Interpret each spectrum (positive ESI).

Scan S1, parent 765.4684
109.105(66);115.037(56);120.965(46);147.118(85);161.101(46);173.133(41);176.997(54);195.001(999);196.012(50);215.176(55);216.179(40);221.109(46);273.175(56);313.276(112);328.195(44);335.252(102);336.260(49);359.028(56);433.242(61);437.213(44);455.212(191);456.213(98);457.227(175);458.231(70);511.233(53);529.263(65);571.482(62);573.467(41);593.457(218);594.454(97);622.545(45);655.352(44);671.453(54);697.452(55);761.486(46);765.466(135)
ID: Tentative composition C40H71NaO10P+. A better scan would help confirm this. It comes off at 11.9 min.

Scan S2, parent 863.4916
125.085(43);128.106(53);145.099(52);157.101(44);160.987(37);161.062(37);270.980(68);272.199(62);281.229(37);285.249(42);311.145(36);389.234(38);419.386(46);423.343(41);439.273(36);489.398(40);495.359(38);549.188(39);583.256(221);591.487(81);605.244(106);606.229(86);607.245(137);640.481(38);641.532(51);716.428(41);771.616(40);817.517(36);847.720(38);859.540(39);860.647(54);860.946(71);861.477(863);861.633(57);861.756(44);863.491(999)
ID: Tentative composition C48H72NaO12+. It comes off at 11.9 min.

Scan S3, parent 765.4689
95.086(59) C7H11+;101.068(43);120.974(46);126.063(44);135.080(46) C9H11O+;138.978(41);167.074(47);176.997(72);195.001(999) C3H9NaO6P+;313.277(82);314.280(61);329.254(46);335.255(66) C19H36NaO3+;338.280(41);341.323(42);359.245(66);426.233(110);426.270(47);427.239(134) C24H37NaO3P+;437.199(46);455.216(225);455.361(52) C25H53NaO3P+;456.219(65);571.480(42);572.476(83);594.467(53);611.469(54);761.605(41);763.512(48);765.470(157) C40H71NaO10P+ (precursor)
ID: Ion C40H71NaO10P+, likely [M+Na]+ of C40H71O10P; structure open. Likely class: Glycerophospholipids. It comes off at 11.9 min.

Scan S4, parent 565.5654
132.099(53);145.101(68) C11H13+;205.153(40);240.195(51) C14H26NO2+;255.134(52);281.294(176) C18H37N2+;282.082(48);282.279(999) C18H36NO+;283.279(214);299.306(215) C18H39N2O+;309.328(107);310.308(887) C20H40NO+;310.374(92);311.314(293);312.310(58);327.334(86);328.337(111)
ID: Tentative composition C36H73N2O2+. This spectrum alone may not be enough to confirm it. It comes off at 11.4 min.
Ranked candidates for C36H72N2O2 [M+H]+: N-[2-(hexadecanoylamino)ethyl]octadecanamide, CCCCCCCCCCCCCCCCCC(=O)NCCNC(=O)CCCCCCCCCCCCCCC (0.11); CCCCCCCCCCCCCCCC(=O)NCCN(CC)C(=O)CCCCCCCCCCCCCCC (in silico) (0.05); something else (0.84)

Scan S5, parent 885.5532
547.233(684) C33H31N4O4+;548.237(285);549.245(54);579.259(72) C34H35N4O5+;606.246(218) C35H34N4O6+•;607.255(999) C35H35N4O6+;608.259(304);609.258(85);857.557(58) C54H73N4O5+ (loss of CO);858.555(55);885.554(433) C55H73N4O6+ (precursor)
ID: Ion C55H73N4O6+, likely [M+H]+ of C55H72N4O6; structure open. Likely class: Tetrapyrroles and derivatives. It comes off at 11.4 min.
Ranked candidates for C55H72N4O6 [M+H]+: C=CC1=C(C)C2=NC1=CC1=NC(=C(CC)C1=CO)C=c1[nH]c3c(c1C)C(=O)C(C(=O)OC)C=3C1=NC(=C2)C(C)C1CCC(=O)OCC=C(C)CCCC(C)CCCC(C)CCCC(C)C (0.30); C=CC1=C(C)C2=NC1=CC1=NC(=CC3=NC4=C(C5=NC(=C2)C(C)C5CCC(=O)OCC=C(C)CCCC(C)CCCC(C)CCCC(C)C)C(O)(C(=O)OC)C(=O)C4=C3C)C(CC)=C1C (0.07); C=CC1=C2C=C3N=C(C=c4[nH]c5c(c4C)C(=O)C(C(=O)OC)C=5C4=NC(=CC(=N2)C1=CO)C(C)C4CCC(=O)OCC=C(C)CCCC(C)CCCC(C)CCCC(C)C)C(CC)=C3C (0.04); something else (0.59)

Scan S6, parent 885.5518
547.234(623) C33H31N4O4+;548.237(222);549.235(43) C34H33N2O5+;579.259(63) C34H35N4O5+;606.250(211) C35H34N4O6+•;607.255(999) C35H35N4O6+;608.259(318);609.260(69);857.554(46) C54H73N4O5+ (loss of CO);885.554(373) C55H73N4O6+ (precursor)
ID: Ion C55H73N4O6+, likely [M+H]+ of C55H72N4O6; structure open. Likely class: Tetrapyrroles and derivatives. It comes off at 11.4 min.
Ranked candidates for C55H72N4O6 [M+H]+: C=CC1=C(C)C2=NC1=CC1=NC(=C(CC)C1=CO)C=c1[nH]c3c(c1C)C(=O)C(C(=O)OC)C=3C1=NC(=C2)C(C)C1CCC(=O)OCC=C(C)CCCC(C)CCCC(C)CCCC(C)C (0.30); C=CC1=C(C)C2=NC1=CC1=NC(=CC3=NC4=C(C5=NC(=C2)C(C)C5CCC(=O)OCC=C(C)CCCC(C)CCCC(C)CCCC(C)C)C(O)(C(=O)OC)C(=O)C4=C3C)C(CC)=C1C (0.07); C=CC1=C2C=C3N=C(C=c4[nH]c5c(c4C)C(=O)C(C(=O)OC)C=5C4=NC(=CC(=N2)C1=CO)C(C)C4CCC(=O)OCC=C(C)CCCC(C)CCCC(C)CCCC(C)C)C(CC)=C3C (0.04); something else (0.59)

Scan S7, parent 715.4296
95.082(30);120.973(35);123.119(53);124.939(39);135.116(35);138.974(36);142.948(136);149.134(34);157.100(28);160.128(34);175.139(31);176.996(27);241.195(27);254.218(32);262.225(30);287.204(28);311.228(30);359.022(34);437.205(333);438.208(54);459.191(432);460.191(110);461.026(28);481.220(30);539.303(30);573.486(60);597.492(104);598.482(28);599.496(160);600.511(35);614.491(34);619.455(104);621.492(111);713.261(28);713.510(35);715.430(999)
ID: Fragments with one fitting formula: 157.100 C12H13+, 135.116 C10H15+. It comes off at 11.6 min.

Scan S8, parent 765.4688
120.957(88);133.102(84) C10H13+;163.116(68);195.003(999) C3H9NaO6P+;197.000(71);201.122(69);201.164(78) C15H21+;205.197(58);221.080(65) C12H13O4+;274.150(88);281.147(56);313.274(255) C19H37O3+;314.277(80);335.257(100);338.278(91);359.262(76);371.217(67);395.250(73);399.348(58) C24H47O4+;451.922(59);455.216(292);457.207(61);457.225(79);463.212(63);571.466(107);572.470(65);593.450(61);594.455(102);595.468(80);621.010(66);665.525(64);704.614(125);705.633(81);727.751(74);763.611(76);765.470(269) C40H71NaO10P+ (precursor)
ID: Tentative composition C40H71NaO10P+. It comes off at 11.9 min.

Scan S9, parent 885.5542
547.236(713) C33H31N4O4+;548.239(274);549.238(51) C34H33N2O5+;579.260(86) C34H35N4O5+;606.247(240) C35H34N4O6+•;607.256(999) C35H35N4O6+;608.260(321);609.263(78);857.554(42) C54H73N4O5+ (loss of CO);858.563(43);885.553(486) C55H73N4O6+ (precursor)
ID: Ion C55H73N4O6+, likely [M+H]+ of C55H72N4O6; structure open. Likely class: Tetrapyrroles and derivatives. It comes off at 11.4 min.
Ranked candidates for C55H72N4O6 [M+H]+: C=CC1=C(C)C2=NC1=CC1=NC(=C(CC)C1=CO)C=c1[nH]c3c(c1C)C(=O)C(C(=O)OC)C=3C1=NC(=C2)C(C)C1CCC(=O)OCC=C(C)CCCC(C)CCCC(C)CCCC(C)C (0.30); C=CC1=C(C)C2=NC1=CC1=NC(=CC3=NC4=C(C5=NC(=C2)C(C)C5CCC(=O)OCC=C(C)CCCC(C)CCCC(C)CCCC(C)C)C(O)(C(=O)OC)C(=O)C4=C3C)C(CC)=C1C (0.07); C=CC1=C2C=C3N=C(C=c4[nH]c5c(c4C)C(=O)C(C(=O)OC)C=5C4=NC(=CC(=N2)C1=CO)C(C)C4CCC(=O)OCC=C(C)CCCC(C)CCCC(C)CCCC(C)C)C(CC)=C3C (0.04); something else (0.59)

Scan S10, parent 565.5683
281.298(191);282.279(901) C18H36NO+;283.279(125);299.306(224) C18H39N2O+;300.308(73);309.324(92) C20H41N2+;310.309(999) C20H40NO+;311.311(169);312.321(48);327.335(148) C20H43N2O+;565.569(53) C36H73N2O2+ (precursor)
ID: Tentatively N-[2-(hexadecanoylamino)ethyl]octadecanamide, CCCCCCCCCCCCCCCCCC(=O)NCCNC(=O)CCCCCCCCCCCCCCC or a related isomer (C36H72N2O2, [M+H]+). Likely class: Fatty Acyls. It comes off at 11.4 min.
Ranked candidates for C36H72N2O2 [M+H]+: N-[2-(hexadecanoylamino)ethyl]octadecanamide, CCCCCCCCCCCCCCCCCC(=O)NCCNC(=O)CCCCCCCCCCCCCCC (0.57); something else (0.43)

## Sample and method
Organism: Acer (maple)
Acquired on: maXis
Method: maXis Q-TOF, C18, positive ESI
Extract: DCM:MeOH 2:1
Material: maple leaves
Study: 3DAtta texana fungus garden
